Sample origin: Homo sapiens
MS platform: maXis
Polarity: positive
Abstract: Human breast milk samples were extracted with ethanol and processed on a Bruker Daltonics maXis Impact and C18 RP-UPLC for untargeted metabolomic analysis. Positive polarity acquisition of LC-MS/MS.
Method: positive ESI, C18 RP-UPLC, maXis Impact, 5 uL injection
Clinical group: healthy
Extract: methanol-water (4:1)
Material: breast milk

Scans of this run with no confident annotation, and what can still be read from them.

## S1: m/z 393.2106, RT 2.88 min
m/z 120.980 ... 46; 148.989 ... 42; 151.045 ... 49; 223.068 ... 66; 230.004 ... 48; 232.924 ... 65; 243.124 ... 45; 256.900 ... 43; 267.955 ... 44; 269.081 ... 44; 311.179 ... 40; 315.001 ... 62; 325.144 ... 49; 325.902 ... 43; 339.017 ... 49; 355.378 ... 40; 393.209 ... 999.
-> Ion formula probably C16H34NaO9+. Another ion of the same compound would help confirm this.

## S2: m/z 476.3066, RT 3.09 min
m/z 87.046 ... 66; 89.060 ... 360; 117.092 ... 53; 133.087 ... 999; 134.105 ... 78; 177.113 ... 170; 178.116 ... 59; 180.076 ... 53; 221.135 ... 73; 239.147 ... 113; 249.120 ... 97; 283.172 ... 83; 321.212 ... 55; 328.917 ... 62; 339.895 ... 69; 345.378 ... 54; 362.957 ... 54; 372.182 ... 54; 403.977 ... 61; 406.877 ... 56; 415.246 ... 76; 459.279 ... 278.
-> Mass differences fit NH3 to 459.279. Fragment formulas: 459.279 C20H43O11+, 177.113 C8H17O4+, 133.087 C6H13O3+, 89.060 C4H9O2+. [M+NH4]+ of C20H42O11, probably decaethylene glycol, OCCOCCOCCOCCOCCOCCOCCOCCOCCOCCO. Likely class: Organooxygen compounds.
Possible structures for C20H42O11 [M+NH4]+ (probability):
  decaethylene glycol, OCCOCCOCCOCCOCCOCCOCCOCCOCCOCCO: 0.85
  none of these: 0.15

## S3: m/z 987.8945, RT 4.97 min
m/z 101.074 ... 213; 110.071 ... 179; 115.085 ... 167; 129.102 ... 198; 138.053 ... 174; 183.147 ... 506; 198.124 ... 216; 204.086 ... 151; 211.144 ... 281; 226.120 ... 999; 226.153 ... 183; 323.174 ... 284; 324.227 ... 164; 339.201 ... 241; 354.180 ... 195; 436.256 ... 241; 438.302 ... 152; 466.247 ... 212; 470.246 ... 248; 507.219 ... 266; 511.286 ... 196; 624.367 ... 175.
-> Fragments with one fitting formula: 110.071 C5H8N3+.

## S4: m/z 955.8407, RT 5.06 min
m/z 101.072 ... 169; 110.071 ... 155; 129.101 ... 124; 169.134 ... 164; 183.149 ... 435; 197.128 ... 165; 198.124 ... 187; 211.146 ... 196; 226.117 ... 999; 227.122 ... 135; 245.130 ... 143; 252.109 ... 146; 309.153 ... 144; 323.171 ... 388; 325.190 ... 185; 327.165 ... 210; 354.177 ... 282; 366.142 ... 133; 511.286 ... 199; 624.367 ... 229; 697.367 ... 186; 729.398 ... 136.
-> Fragments with one fitting formula: 169.134 C9H17N2O+, 110.071 C5H8N3+.

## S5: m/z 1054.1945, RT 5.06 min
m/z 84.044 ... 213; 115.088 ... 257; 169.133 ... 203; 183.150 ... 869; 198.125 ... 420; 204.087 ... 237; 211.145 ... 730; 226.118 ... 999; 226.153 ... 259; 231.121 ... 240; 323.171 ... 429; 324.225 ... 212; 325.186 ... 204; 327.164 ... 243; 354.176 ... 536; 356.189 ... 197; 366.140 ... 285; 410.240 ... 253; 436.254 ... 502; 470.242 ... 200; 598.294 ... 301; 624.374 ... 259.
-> Fragments with one fitting formula: 84.044 C4H6NO+.

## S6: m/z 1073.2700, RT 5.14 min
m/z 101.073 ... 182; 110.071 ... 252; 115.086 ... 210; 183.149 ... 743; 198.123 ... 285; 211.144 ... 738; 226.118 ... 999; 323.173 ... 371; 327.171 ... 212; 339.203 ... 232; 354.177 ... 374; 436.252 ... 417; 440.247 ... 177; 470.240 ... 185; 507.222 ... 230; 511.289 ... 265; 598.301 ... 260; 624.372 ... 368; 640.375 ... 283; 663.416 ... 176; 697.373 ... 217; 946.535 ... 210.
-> Fragments with one fitting formula: 115.086 C5H11N2O+, 110.071 C5H8N3+.

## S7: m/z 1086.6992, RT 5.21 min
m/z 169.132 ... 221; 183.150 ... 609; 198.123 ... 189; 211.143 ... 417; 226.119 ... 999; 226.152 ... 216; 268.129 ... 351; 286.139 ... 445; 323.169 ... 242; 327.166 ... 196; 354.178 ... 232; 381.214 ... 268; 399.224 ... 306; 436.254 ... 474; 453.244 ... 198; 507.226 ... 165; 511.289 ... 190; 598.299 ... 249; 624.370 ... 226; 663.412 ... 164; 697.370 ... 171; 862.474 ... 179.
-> Unknown.

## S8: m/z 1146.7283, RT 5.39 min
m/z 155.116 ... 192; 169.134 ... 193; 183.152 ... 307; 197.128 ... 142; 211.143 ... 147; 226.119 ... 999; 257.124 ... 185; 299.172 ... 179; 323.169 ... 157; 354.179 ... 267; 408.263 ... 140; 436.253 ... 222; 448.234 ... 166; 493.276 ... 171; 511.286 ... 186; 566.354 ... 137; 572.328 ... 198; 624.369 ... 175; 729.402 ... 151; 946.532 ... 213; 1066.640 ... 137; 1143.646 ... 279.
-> Fragments with one fitting formula: 169.134 C9H17N2O+.

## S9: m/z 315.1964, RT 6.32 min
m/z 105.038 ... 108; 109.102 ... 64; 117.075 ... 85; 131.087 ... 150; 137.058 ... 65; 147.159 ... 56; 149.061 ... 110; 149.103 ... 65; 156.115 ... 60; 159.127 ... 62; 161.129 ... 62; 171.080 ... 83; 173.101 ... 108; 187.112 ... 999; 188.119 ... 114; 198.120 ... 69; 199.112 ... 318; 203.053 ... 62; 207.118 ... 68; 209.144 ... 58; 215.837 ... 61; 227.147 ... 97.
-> Fragments: 199.112 C14H15O+, 187.112 C13H15O+, 171.080 C12H11O+. C20H27O3+; most likely C20H26O3 as [M+H]+. No structure assigned.
Possible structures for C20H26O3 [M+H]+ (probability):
  CC(C)c1ccc2c(c1)C(=O)CC1C(C)(C(=O)O)CCCC21C: 0.46
  CCc1c(C)ccc2c1C(=O)CC1C(C)(C(=O)O)CCCC21C: 0.04
  none of these: 0.50

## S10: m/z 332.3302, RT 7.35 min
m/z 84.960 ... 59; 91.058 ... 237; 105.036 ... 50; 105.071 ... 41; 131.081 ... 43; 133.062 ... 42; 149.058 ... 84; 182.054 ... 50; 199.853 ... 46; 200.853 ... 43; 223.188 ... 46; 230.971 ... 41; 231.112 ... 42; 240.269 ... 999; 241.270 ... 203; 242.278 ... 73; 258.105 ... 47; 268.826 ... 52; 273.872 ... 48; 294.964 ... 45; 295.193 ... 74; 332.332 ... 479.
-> Ion formula probably C23H42N+. Likely class: Benzene and substituted derivatives. This scan alone may not settle the call.

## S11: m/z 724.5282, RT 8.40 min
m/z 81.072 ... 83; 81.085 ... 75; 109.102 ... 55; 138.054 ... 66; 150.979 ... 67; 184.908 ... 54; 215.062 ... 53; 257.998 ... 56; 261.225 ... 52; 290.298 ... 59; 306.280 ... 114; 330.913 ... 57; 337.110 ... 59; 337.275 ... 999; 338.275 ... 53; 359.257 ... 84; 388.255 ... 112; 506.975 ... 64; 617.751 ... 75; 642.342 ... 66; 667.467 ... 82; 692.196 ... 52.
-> Likely the lipid PE O-36:5 (C41H74NO7P, [M+H]+).

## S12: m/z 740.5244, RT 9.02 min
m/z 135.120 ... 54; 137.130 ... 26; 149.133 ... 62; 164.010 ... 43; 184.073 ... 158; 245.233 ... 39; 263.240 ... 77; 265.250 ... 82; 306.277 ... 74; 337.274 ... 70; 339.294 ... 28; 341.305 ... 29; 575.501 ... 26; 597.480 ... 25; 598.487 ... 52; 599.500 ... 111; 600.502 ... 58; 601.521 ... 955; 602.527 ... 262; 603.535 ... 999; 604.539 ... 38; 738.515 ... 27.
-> Ion formula probably C41H75NO8P+. This scan alone may not settle the call.
